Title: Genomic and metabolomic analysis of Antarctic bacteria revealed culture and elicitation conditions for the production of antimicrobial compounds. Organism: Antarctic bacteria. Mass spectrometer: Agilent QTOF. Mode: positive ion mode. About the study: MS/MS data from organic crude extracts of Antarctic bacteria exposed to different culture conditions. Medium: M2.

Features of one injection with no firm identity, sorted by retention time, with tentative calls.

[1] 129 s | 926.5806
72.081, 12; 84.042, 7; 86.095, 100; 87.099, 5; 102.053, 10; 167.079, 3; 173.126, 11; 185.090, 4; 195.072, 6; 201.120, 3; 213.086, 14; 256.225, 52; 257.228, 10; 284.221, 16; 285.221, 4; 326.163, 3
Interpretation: Small ions: 102.053 C4H8NO2+, 86.095 C5H12N+, 72.081 C4H10N+. No confident formula. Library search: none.

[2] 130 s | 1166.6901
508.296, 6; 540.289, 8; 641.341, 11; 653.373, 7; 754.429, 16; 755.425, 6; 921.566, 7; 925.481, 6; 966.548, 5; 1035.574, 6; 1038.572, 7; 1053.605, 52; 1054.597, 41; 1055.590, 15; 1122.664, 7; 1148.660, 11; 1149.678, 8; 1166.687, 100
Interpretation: Ion formula probably C54H97N9NaO17+. A better scan would help confirm this. (p = 0.71)

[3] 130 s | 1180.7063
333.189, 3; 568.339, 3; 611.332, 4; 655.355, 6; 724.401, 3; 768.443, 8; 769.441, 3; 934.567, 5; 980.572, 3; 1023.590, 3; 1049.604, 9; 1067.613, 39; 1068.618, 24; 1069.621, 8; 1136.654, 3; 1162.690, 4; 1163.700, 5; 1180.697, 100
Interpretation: Neutral losses: H2O to 1162.690. No confident formula. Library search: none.

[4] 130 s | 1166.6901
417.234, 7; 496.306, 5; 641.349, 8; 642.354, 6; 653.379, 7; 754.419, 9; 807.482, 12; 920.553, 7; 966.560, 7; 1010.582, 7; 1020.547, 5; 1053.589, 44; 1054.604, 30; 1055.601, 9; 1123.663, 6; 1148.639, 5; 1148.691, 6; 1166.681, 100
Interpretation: Ion formula probably C54H97N9NaO17+. A better scan would help confirm this. (p = 0.71)

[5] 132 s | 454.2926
55.055, 39 [C4H7+]; 57.032, 39 [C3H5O+]; 57.070, 100 [C4H9+]; 58.072, 18; 62.059, 30 [C2H8NO+]; 67.054, 44 [C5H7+]; 71.084, 21 [C5H11+]; 75.045, 8 [C3H7O2+]; 79.054, 19 [C6H7+]; 83.084, 14 [C6H11+]; 85.100, 8 [C6H13+]; 89.057, 10; 98.982, 20; 124.014, 10 [C2H7NO3P+]; 169.081, 8; 206.095, 14; 208.105, 9; 282.273, 12
Interpretation: Probably LPE 16:0, C21H44NO7P, as [M+H]+. A better scan would help confirm this. (p = 0.76)

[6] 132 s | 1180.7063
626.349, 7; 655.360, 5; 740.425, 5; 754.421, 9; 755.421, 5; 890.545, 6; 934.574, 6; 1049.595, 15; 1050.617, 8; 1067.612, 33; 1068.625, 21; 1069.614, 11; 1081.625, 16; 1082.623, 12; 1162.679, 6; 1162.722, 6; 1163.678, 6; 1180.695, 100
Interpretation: Neutral losses: NH3 to 1163.678. No confident formula. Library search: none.

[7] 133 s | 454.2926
55.052, 29; 57.033, 24 [C3H5O+]; 57.069, 100 [C4H9+]; 58.033, 12; 62.059, 17 [C2H8NO+]; 67.054, 21 [C5H7+]; 71.087, 20 [C5H11+]; 81.073, 13; 83.085, 22 [C6H11+]; 95.084, 9 [C7H11+]; 96.088, 18; 98.985, 27 [H4O4P+]; 115.052, 14 [C9H7+]; 154.062, 7 [C4H13NO3P+]; 156.082, 14; 180.072, 11; 246.196, 12; 283.293, 9
Interpretation: Probably LPE 16:0, C21H44NO7P, as [M+H]+. A better scan would help confirm this. (p = 0.77)

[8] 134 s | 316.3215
56.048, 4 [C3H6N+]; 57.070, 100 [C4H9+]; 58.072, 4; 68.049, 7 [C4H6N+]; 70.065, 53 [C4H8N+]; 71.084, 13 [C5H11+]; 88.077, 3; 172.112, 10; 307.130, 4
Interpretation: Tentatively 2-[2-hydroxyethyl(pentadecyl)amino]ethanol, CCCCCCCCCCCCCCCN(CCO)CCO or a related isomer (C19H41NO2, [M+H]+). Class: Organonitrogen compounds. (p = 0.55).
Possible structures for C19H41NO2 [M+H]+ (probability): 2-[2-hydroxyethyl(pentadecyl)amino]ethanol, CCCCCCCCCCCCCCCN(CCO)CCO, p=55%; not listed, p=45%

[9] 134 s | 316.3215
55.051, 13; 57.070, 100 [C4H9+]; 68.048, 12 [C4H6N+]; 70.063, 43; 71.085, 8 [C5H11+]; 88.075, 5 [C4H10NO+]; 132.092, 3
Interpretation: Tentatively 2-[2-hydroxyethyl(pentadecyl)amino]ethanol, CCCCCCCCCCCCCCCN(CCO)CCO or a related isomer (C19H41NO2, [M+H]+). Class: Organonitrogen compounds. (p = 0.56).
Possible structures for C19H41NO2 [M+H]+ (probability): 2-[2-hydroxyethyl(pentadecyl)amino]ethanol, CCCCCCCCCCCCCCCN(CCO)CCO, p=56%; not listed, p=44%

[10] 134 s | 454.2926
55.054, 19 [C4H7+]; 57.034, 17 [C3H5O+]; 57.069, 100 [C4H9+]; 62.059, 14 [C2H8NO+]; 66.041, 5; 67.051, 10; 69.067, 17; 71.083, 33; 79.054, 18 [C6H7+]; 80.971, 8; 81.067, 4; 95.085, 22 [C7H11+]; 98.984, 24 [H4O4P+]; 105.067, 15; 121.064, 7 [C8H9O+]; 155.068, 8 [C8H11O3+]; 156.091, 11; 185.091, 10 [C6H18O4P+]
Interpretation: A weak lead: LPE 16:0, C21H44NO7P, [M+H]+. (p = 0.57)

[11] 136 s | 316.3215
55.041, 16; 56.049, 19 [C3H6N+]; 56.918, 3; 57.069, 100 [C4H9+]; 68.050, 19 [C4H6N+]; 70.065, 97 [C4H8N+]; 194.002, 24
Interpretation: Tentatively 2-[2-hydroxyethyl(pentadecyl)amino]ethanol, CCCCCCCCCCCCCCCN(CCO)CCO or a related isomer (C19H41NO2, [M+H]+). Class: Organonitrogen compounds. (p = 0.54).
Possible structures for C19H41NO2 [M+H]+ (probability): 2-[2-hydroxyethyl(pentadecyl)amino]ethanol, CCCCCCCCCCCCCCCN(CCO)CCO, p=54%; not listed, p=46%

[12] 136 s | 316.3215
55.042, 15; 55.053, 5 [C4H7+]; 57.069, 100 [C4H9+]; 58.063, 18; 68.046, 6; 70.066, 54 [C4H8N+]; 71.084, 5 [C5H11+]; 75.025, 8; 88.071, 11; 207.853, 6; 253.806, 9
Interpretation: Tentatively 2-[2-hydroxyethyl(pentadecyl)amino]ethanol, CCCCCCCCCCCCCCCN(CCO)CCO or a related isomer (C19H41NO2, [M+H]+). Class: Organonitrogen compounds. (p = 0.54).
Possible structures for C19H41NO2 [M+H]+ (probability): 2-[2-hydroxyethyl(pentadecyl)amino]ethanol, CCCCCCCCCCCCCCCN(CCO)CCO, p=54%; not listed, p=46%

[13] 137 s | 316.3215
55.042, 5; 55.054, 14 [C4H7+]; 56.047, 11; 57.069, 100 [C4H9+]; 68.048, 11 [C4H6N+]; 70.063, 66 [C4H8N+]; 229.942, 6; 302.037, 8
Interpretation: Tentatively 2-[2-hydroxyethyl(pentadecyl)amino]ethanol, CCCCCCCCCCCCCCCN(CCO)CCO or a related isomer (C19H41NO2, [M+H]+). Class: Organonitrogen compounds. (p = 0.56).
Possible structures for C19H41NO2 [M+H]+ (probability): 2-[2-hydroxyethyl(pentadecyl)amino]ethanol, CCCCCCCCCCCCCCCN(CCO)CCO, p=56%; not listed, p=44%

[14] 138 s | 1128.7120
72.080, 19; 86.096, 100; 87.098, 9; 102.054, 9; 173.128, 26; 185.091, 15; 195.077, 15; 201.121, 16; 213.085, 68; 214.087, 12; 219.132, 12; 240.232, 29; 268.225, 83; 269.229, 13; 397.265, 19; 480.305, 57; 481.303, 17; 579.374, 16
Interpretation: Small ions: 102.054 C4H8NO2+, 86.096 C5H12N+, 72.080 C4H10N+. No confident formula. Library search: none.

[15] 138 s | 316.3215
55.041, 28; 55.053, 37 [C4H7+]; 57.070, 92 [C4H9+]; 58.072, 27; 68.048, 4 [C4H6N+]; 69.069, 11 [C5H9+]; 70.065, 100 [C4H8N+]; 74.057, 9; 83.067, 10; 88.076, 17 [C4H10NO+]; 304.778, 11
Interpretation: Tentatively 2-[2-hydroxyethyl(pentadecyl)amino]ethanol, CCCCCCCCCCCCCCCN(CCO)CCO or a related isomer (C19H41NO2, [M+H]+). Class: Organonitrogen compounds. (p = 0.55).
Possible structures for C19H41NO2 [M+H]+ (probability): 2-[2-hydroxyethyl(pentadecyl)amino]ethanol, CCCCCCCCCCCCCCCN(CCO)CCO, p=55%; not listed, p=45%
